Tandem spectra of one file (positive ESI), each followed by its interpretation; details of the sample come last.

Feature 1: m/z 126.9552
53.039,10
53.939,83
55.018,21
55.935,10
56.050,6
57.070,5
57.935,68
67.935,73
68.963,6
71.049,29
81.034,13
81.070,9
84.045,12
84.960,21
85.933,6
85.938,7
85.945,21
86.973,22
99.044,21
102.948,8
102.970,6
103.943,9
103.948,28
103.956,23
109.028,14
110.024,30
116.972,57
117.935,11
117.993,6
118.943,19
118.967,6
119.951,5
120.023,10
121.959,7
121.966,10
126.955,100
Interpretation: Reads as inorganic or metal-containing ion. (p = 0.80). Retention time: 1097 s.

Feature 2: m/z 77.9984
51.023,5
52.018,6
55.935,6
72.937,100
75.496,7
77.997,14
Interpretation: Reads as inorganic or metal-containing ion. (p = 0.80). Retention time: 1118 s.

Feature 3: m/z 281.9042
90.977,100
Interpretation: Reads as inorganic or metal-containing ion. (p = 0.65). Retention time: 1082 s.

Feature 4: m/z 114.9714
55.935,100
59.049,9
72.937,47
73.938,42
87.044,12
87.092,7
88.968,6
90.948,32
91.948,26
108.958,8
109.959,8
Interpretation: Reads as inorganic or metal-containing ion. (p = 0.80). Retention time: 1127 s.

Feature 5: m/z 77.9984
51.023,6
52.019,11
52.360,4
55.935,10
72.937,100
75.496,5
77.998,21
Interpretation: Reads as inorganic or metal-containing ion. (p = 0.80). Retention time: 1132 s.

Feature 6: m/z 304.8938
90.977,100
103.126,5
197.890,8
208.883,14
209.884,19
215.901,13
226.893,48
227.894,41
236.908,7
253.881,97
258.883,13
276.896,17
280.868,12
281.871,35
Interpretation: Reads as inorganic or metal-containing ion. (p = 0.80). Retention time: 1083 s.

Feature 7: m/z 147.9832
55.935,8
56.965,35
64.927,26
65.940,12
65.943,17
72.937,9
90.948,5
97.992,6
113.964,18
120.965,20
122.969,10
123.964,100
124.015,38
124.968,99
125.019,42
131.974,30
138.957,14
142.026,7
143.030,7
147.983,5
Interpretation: Reads as inorganic or metal-containing ion. (p = 0.80). Retention time: 1082 s.

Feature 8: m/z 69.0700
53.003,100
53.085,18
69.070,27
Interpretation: Best ion formula, uncertain: C5H9+. This ion alone may not settle the call. Retention time: 1128 s.

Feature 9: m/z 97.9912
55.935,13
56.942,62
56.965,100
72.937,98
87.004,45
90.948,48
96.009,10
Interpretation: Reads as inorganic or metal-containing ion. (p = 0.80). Retention time: 1129 s.

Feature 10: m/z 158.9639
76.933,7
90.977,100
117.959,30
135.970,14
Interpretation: Reads as inorganic or metal-containing ion. (p = 0.80). Retention time: 1079 s.

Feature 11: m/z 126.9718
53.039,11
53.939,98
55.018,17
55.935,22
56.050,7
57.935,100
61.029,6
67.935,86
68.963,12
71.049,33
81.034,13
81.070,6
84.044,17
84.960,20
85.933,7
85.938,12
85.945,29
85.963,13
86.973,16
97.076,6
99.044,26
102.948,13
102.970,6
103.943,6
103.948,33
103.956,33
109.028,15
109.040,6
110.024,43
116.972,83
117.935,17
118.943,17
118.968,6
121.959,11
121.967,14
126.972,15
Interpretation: Reads as inorganic or metal-containing ion. (p = 0.80). Retention time: 1090 s.

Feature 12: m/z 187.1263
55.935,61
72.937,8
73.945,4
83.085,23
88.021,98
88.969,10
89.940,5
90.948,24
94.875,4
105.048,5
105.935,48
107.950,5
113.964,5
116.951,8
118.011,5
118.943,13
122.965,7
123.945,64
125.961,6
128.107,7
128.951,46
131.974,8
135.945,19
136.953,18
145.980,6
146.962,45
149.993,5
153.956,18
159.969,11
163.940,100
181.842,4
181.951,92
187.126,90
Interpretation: Best ion formula, uncertain: C9H19N2S+. The call may need more than this one scan. Much of the strong signal is not assigned to this ion. Retention time: 1089 s.

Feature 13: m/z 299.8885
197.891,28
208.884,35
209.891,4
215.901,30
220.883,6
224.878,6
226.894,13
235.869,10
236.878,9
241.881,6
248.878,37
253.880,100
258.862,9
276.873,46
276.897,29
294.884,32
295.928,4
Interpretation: Reads as inorganic or metal-containing ion. (p = 0.80). Retention time: 1083 s.

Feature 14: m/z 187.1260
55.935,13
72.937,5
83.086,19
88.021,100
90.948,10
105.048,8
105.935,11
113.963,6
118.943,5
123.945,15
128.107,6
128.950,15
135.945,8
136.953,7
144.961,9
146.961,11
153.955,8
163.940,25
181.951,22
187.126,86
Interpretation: Composition C9H19N2S+; not identified further. A better scan would help confirm this. Retention time: 1127 s.

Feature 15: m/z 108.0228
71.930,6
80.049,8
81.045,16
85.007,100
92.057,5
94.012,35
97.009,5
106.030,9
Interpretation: No confident formula. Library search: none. Retention time: 1096 s.

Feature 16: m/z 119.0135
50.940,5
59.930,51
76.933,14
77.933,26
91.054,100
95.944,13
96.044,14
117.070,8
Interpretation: Reads as inorganic or metal-containing ion. (p = 0.80). Retention time: 1092 s.

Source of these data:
Organism or sample type: Homo sapiens
This injection: material: stool; treatment: omnivore diet; extract: lyophilized; method: LC-MS/MS positive, data-dependent MS2 setting IE1
Study: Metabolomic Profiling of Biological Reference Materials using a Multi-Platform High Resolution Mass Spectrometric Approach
